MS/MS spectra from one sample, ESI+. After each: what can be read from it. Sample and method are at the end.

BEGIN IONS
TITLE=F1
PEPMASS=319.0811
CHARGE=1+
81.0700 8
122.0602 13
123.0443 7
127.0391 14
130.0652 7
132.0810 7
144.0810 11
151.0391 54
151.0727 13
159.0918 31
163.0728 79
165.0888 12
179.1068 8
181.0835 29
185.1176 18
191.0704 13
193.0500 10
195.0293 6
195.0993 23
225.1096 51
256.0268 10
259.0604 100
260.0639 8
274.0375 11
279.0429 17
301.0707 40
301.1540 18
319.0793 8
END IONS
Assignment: Likely SEK-4b, Cc1cc(O)cc2c1C(=O)CC(O)(Cc1cc(O)cc(=O)o1)O2 (C16H14O7, [M+H]+). Much of the strong signal is not assigned to this ion. It comes off at 198 s.

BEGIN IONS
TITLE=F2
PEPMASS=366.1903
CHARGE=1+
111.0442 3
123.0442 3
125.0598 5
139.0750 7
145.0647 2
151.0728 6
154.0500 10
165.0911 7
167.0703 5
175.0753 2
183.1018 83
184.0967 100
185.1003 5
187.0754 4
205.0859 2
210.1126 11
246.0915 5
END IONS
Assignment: Ion formula probably C19H28NO6+. A better scan would help confirm this. It comes off at 198 s.
Assigned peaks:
125.0598 = C7H9O2+
139.0750 = C8H11O2+
154.0500 = C7H8NO3+
165.0911 = C10H13O2+
167.0703 = C9H11O3+ (loss of C10H17NO3)
183.1018 = C10H15O3+ (loss of C9H13NO3)
184.0967 = C9H14NO3+ (loss of C10H14O3)
210.1126 = C11H16NO3+ (loss of C8H12O3)

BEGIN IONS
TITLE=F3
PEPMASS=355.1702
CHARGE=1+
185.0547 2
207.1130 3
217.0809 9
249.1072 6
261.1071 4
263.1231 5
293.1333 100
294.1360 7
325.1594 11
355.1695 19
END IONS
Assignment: Ion formula probably C12H24N6NaO5+. It comes off at 199 s.
Assigned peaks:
249.1072 = C8H14N6NaO2+ (loss of C4H10O3)
263.1231 = C9H16N6NaO2+ (loss of C3H8O3)
293.1333 = C10H18N6NaO3+ (loss of C2H6O2)
325.1594 = C11H22N6NaO4+ (loss of CH2O)
355.1695 = precursor
Ranked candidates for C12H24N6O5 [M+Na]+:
COCN(COC)c1nc(NCO)nc(N(COC)COC)n1: 0.20
COCNc1nc(N(CO)COC)nc(N(COC)COC)n1: 0.15
none of these: 0.65

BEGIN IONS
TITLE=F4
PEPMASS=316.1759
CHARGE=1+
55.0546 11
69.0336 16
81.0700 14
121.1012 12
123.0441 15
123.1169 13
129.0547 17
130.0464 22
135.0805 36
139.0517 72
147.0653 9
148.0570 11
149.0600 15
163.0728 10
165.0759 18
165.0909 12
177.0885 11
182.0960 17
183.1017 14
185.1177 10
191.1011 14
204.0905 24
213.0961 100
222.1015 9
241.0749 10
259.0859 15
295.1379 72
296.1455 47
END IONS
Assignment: C15H26NO6+; most likely C15H22O6 as [M+NH4]+. No structure assigned. Much of the strong signal is not assigned to this ion. It comes off at 200 s.

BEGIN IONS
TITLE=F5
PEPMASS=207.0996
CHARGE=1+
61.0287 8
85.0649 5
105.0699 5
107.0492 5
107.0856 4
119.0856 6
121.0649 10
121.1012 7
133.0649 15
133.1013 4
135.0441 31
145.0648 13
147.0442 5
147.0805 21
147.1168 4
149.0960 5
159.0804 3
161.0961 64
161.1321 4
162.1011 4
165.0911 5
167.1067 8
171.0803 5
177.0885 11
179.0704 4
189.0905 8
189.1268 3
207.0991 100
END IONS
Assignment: Ion formula probably C10H16NaO3+. A better scan would help confirm this. It comes off at 200 s.

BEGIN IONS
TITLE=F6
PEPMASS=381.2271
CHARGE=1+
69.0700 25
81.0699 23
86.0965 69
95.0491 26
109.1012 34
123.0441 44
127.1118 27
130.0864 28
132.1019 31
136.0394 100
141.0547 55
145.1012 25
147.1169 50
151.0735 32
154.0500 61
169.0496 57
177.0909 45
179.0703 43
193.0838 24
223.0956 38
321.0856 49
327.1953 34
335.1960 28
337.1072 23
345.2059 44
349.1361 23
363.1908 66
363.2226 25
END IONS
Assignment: Mass differences fit 2 H2O to 345.2059, 3 H2O to 327.1953. By mass alone: 169.0496 C8H9O4+, 154.0500 C7H8NO3+, 147.1169 C11H15+, 145.1012 C11H13+, 141.0547 C7H9O3+, 132.1019 C6H14NO2+, 130.0864 C6H12NO2+, 127.1118 C8H15O+, 123.0441 C7H7O2+, 109.1012 C8H13+, 95.0491 C6H7O+, 86.0965 C5H12N+, 81.0699 C6H9+, 69.0700 C5H9+. Possible markers: 86.0965 (leucine or isoleucine immonium). It comes off at 201 s.

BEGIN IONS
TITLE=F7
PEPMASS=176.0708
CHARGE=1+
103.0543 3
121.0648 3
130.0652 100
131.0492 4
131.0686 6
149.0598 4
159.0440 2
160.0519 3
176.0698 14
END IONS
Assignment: Likely Indole-3-acetic acid, O=C(O)Cc1c[nH]c2ccccc12 (C10H9NO2, [M+H]+). Class: Indoles and derivatives. It comes off at 202 s.
Assigned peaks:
130.0652 = C9H8N+ indolylmethyl (quinolinium)
176.0698 = precursor
Ranked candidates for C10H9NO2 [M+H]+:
Indole-3-acetic acid, O=C(O)Cc1c[nH]c2ccccc12: 0.75
none of these: 0.25

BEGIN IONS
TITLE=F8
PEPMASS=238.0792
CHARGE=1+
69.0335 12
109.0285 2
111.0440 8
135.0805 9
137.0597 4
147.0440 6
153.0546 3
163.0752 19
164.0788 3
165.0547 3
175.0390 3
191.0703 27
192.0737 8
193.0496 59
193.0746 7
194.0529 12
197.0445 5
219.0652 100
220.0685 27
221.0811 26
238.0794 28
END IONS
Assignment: Tentatively Radicinin, CC=Cc1cc2c(c(=O)o1)C(=O)C(O)C(C)O2 (C12H12O5, [M+H]+). The selected precursor is its M+1 isotope peak. It comes off at 202 s.

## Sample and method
MS platform: Q Exactive
Study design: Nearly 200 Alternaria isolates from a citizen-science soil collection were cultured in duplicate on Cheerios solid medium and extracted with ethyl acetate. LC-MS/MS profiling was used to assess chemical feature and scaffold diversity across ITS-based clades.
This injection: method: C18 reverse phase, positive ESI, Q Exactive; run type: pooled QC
Study: Chemical and Genetic Fungal Diversity
Keywords: LCMS, ALTERNARIA
